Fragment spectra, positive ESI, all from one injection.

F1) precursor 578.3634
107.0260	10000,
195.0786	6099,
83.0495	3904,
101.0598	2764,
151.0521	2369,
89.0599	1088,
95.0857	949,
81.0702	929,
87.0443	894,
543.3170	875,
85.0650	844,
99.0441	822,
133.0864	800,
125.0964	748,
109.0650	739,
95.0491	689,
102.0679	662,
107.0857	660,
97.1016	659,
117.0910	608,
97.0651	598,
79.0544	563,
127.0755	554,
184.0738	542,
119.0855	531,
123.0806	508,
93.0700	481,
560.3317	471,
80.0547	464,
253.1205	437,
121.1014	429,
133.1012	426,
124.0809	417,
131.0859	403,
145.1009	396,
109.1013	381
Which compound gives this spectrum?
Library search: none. Tentative formulas, best first: C32H53NO6P+ (score 0.09, explains 96%). Small ions: 101.0598 C5H9O2+, 95.0857 C7H11+, 89.0599 C4H9O2+, 83.0495 C5H7O+, 81.0702 C6H9+. RT 4.9 min.

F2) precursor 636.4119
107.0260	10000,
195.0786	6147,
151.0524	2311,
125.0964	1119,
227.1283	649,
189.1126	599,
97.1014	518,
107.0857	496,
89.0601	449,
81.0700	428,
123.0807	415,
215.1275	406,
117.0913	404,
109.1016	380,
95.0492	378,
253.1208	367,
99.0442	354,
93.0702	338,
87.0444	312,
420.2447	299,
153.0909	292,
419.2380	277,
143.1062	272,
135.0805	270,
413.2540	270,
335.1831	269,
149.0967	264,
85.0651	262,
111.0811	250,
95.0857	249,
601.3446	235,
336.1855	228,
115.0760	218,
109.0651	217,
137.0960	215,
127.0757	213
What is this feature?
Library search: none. No formula scored well. Small ions: 125.0964 C8H13O+, 97.1014 C7H13+. RT 5.2 min.

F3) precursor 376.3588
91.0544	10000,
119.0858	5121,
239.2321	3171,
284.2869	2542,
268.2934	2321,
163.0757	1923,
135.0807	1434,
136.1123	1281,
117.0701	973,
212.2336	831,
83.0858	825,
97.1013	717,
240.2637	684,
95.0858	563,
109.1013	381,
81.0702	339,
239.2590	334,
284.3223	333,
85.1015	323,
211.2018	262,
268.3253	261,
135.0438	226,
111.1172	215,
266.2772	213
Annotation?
The ion is C25H46NO+. Class: Benzene and substituted derivatives. This scan alone may not settle the call. RT 5.8 min.
Candidates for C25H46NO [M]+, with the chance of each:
  0.11 [2-(1-hydroxyethyl)phenyl]methyl-dimethyl-tetradecylazanium, CCCCCCCCCCCCCC[N+](C)(C)Cc1ccccc1C(C)O
  0.89 none of these

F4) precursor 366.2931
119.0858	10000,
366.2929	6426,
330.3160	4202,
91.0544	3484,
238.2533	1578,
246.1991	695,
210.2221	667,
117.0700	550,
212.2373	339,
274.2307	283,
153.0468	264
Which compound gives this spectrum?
Likely formula C23H40ClN ([M+H]+, ion C23H41ClN+). RT 5.9 min.

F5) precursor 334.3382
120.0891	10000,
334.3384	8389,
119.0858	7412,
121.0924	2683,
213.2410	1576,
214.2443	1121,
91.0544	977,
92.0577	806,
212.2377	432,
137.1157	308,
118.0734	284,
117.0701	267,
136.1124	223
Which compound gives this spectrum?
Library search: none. No formula scored well. Small ions: 119.0858 C9H11+, 91.0544 C7H7+. RT 5.9 min.

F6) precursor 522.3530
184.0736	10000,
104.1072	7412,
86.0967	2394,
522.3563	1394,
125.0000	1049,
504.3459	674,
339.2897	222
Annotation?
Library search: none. Tentative formulas, best first: C26H49N3NaO6+ (score 0.12, explains 92%). Small ions: 104.1072 C5H14NO+, 86.0967 C5H12N+. Often a marker: 104.1072 (choline); isomers are possible. RT 5.9 min.

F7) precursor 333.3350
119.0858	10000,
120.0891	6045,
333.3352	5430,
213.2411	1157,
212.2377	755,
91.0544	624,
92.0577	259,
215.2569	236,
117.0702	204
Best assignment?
Tentatively dodecyl-[(4-ethylphenyl)methyl]-dimethylazanium, CCCCCCCCCCCC[N+](C)(C)Cc1ccc(CC)cc1 or a related isomer (C23H42N, [M]+). What was isolated is the M+1 isotope of that ion. RT 6.0 min.

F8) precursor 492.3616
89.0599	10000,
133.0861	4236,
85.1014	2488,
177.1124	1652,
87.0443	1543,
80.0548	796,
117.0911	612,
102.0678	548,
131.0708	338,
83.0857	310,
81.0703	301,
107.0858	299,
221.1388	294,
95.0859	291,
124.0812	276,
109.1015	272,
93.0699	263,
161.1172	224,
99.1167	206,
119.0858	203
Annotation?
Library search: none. No formula scored well. Small ions: 133.0861 C6H13O3+, 117.0911 C6H13O2+, 89.0599 C4H9O2+, 87.0443 C4H7O2+, 85.1014 C6H13+. Often a marker: 133.0861 (polyethylene glycol unit), 89.0599 (polyethylene glycol unit); isomers are possible. RT 6.3 min.

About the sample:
Species named by the depositors: Homo sapiens
Acquired on: Q Exactive
Setting: house
Extract: ethanol
Material: surface swab
Dataset: Homechem LCMS data
